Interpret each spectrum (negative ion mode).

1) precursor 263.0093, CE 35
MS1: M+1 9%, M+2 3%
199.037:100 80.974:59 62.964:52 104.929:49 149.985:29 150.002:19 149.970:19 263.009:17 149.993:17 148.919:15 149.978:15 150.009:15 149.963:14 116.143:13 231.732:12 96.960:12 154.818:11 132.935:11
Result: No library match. Candidate ion formulas, none certain: C5H13O8P2-, score 0.56. Top candidate: [M-H]- of C5H14O8P2. Retention time: 488 s.

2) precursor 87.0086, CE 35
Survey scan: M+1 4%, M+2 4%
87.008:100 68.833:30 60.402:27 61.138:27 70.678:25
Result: Ion formula probably C3H3O3-. May be an in-source fragment. Some main peaks are unassigned, so the spectrum may be mixed. Retention time: 478 s.

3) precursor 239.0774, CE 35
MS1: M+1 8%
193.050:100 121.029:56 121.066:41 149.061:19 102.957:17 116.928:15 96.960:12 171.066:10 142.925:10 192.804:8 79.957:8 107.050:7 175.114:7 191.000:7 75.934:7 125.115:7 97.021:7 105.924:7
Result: Ion formula probably C8H15O8-. This scan alone may not settle the call. Some main peaks are unassigned, so the spectrum may be mixed. Retention time: 500 s.

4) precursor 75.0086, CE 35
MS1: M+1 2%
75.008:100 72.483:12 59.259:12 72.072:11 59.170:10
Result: Composition C2H3O3-; not identified further. May be an in-source fragment. Retention time: 482 s.

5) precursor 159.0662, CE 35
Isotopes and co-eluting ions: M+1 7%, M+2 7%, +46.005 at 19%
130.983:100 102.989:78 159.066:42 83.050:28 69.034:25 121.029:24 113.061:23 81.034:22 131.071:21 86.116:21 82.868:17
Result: Ion formula probably C7H11O4-. Some main peaks are unassigned, so the spectrum may be mixed. Retention time: 498 s.

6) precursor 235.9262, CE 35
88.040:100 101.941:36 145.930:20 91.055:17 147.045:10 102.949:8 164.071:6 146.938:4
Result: Reads as inorganic or metal-containing ion. Estimated probability 0.80. The spectrum may be mixed. Retention time: 482 s.

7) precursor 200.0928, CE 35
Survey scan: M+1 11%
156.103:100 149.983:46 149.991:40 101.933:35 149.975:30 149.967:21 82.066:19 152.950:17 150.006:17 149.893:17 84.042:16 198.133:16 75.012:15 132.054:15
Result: Ion formula probably C9H14NO4-. Some main peaks are unassigned, so the spectrum may be mixed. Retention time: 491 s.

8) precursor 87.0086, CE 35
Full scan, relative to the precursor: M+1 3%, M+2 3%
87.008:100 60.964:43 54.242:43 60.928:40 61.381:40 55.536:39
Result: Composition C3H3O3-; not identified further. May be an in-source fragment. Some main peaks are unassigned, so the spectrum may be mixed. Retention time: 500 s.

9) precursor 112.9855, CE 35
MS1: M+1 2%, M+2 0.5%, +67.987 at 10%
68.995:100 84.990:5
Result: Likely Trifluoroacetic acid, O=C(O)C(F)(F)F (C2HF3O2, [M-H]-). Estimated probability 0.81. Retention time: 477 s.
Structure candidates for C2HF3O2 [M-H]-, most likely first: Trifluoroacetic acid, O=C(O)C(F)(F)F: 0.81 | something else: 0.19

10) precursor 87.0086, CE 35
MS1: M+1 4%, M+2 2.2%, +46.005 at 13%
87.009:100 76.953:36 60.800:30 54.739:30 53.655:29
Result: Ion formula probably C3H3O3-. May be an in-source fragment. Some main peaks are unassigned, so the spectrum may be mixed. Retention time: 483 s.

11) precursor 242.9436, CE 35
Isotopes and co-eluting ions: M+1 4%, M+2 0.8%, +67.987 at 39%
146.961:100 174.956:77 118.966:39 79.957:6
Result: Reads as inorganic or metal-containing ion. This scan alone may not settle the call. Estimated probability 0.78. Retention time: 488 s.

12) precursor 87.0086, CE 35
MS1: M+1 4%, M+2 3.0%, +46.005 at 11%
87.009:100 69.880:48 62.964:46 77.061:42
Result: Ion formula probably C3H3O3-. May be an in-source fragment. Retention time: 494 s.

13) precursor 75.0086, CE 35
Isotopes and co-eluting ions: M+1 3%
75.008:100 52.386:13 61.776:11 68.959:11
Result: Composition C2H3O3-; not identified further. May be an in-source fragment. Retention time: 487 s.

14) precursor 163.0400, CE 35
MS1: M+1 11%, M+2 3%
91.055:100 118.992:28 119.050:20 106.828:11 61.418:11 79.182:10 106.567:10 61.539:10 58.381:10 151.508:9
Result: Likely Phenylpyruvic acid, O=C(O)C(=O)Cc1ccccc1 (C9H8O3, [M-H]-). Estimated probability 0.88. Retention time: 478 s.
Structure candidates for C9H8O3 [M-H]-, most likely first: Phenylpyruvic acid, O=C(O)C(=O)Cc1ccccc1: 0.88 | something else: 0.12

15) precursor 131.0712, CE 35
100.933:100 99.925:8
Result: Reads as inorganic or metal-containing ion. Estimated probability 0.80. The spectrum may be mixed. Retention time: 501 s.

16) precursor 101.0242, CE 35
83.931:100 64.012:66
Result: Ion formula probably C4H5O3-. This scan alone may not settle the call. The spectrum may be mixed. Retention time: 486 s.

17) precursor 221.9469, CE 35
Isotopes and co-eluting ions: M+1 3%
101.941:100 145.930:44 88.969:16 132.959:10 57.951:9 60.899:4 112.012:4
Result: Reads as inorganic or metal-containing ion. Estimated probability 0.80. Retention time: 480 s.

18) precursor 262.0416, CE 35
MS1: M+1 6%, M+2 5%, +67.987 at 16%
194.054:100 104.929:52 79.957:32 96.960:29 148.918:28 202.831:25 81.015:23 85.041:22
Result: Reads as inorganic or metal-containing ion. This scan alone may not settle the call. Estimated probability 0.78. Retention time: 501 s.

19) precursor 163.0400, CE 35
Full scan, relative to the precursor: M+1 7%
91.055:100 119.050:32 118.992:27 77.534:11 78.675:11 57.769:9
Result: Likely Phenylpyruvic acid, O=C(O)C(=O)Cc1ccccc1 (C9H8O3, [M-H]-). Estimated probability 0.88. Retention time: 484 s.
Structure candidates for C9H8O3 [M-H]-, most likely first: Phenylpyruvic acid, O=C(O)C(=O)Cc1ccccc1: 0.88 | something else: 0.12

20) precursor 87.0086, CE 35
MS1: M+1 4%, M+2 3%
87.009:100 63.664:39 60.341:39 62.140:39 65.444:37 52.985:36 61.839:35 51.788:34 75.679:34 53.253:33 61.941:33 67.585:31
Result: Composition C3H3O3-; not identified further. May be an in-source fragment. Some main peaks are unassigned, so the spectrum may be mixed. Retention time: 489 s.

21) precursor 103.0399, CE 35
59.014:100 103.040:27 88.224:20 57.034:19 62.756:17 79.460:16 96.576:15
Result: Composition C4H7O3-; not identified further. Estimated probability 1.00. The spectrum may be mixed. Retention time: 477 s.

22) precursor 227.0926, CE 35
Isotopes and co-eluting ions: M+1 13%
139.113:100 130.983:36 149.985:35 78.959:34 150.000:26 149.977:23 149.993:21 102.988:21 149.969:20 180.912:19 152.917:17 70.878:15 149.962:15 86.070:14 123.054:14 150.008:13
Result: Ion C11H15O5-, likely [M-H]- of C11H16O5; structure open. Some main peaks are unassigned, so the spectrum may be mixed. Retention time: 486 s.

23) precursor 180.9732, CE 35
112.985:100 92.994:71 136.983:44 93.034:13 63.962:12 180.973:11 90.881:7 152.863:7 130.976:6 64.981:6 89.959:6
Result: Reads as inorganic or metal-containing ion. Estimated probability 0.80. The spectrum may be mixed. Retention time: 485 s.

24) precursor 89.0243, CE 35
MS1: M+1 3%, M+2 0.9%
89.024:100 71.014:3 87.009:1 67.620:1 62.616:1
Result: Ion C3H5O3-, likely [M-H]- of C3H6O3; structure open. Retention time: 495 s.

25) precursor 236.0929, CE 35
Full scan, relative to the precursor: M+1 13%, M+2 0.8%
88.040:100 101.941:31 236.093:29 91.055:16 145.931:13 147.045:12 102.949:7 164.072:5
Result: [M-H]- of C12H15NO4; probably N-lactoyl-phenylalanine, CC(O)C(=O)NC(Cc1ccccc1)C(=O)O or a near isomer. Estimated probability 0.74. Retention time: 479 s.
Structure candidates for C12H15NO4 [M-H]-, most likely first: N-lactoyl-phenylalanine, CC(O)C(=O)NC(Cc1ccccc1)C(=O)O: 0.49 | 1-carboxyethylphenylalanine, CC(NC(Cc1ccccc1)C(=O)O)C(=O)O: 0.11 | 2-[(2-methoxyacetyl)amino]-3-phenylpropanoic acid, COCC(=O)NC(Cc1ccccc1)C(=O)O: 0.03 | something else: 0.37

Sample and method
Sample origin: Homo sapiens
Instrument: Thermo Fusion Tribrid Orbitrap
Sample metadata: treatment: before FMT-AID; clinical group: ulcerative colitis; material: colon biopsy; chromatography: Reversed phase; ACQUITY UPLC CSH C18 (100 x 1 mm, 1.7 um); factor: Pre-FMT; sample source: Biopsy
Study: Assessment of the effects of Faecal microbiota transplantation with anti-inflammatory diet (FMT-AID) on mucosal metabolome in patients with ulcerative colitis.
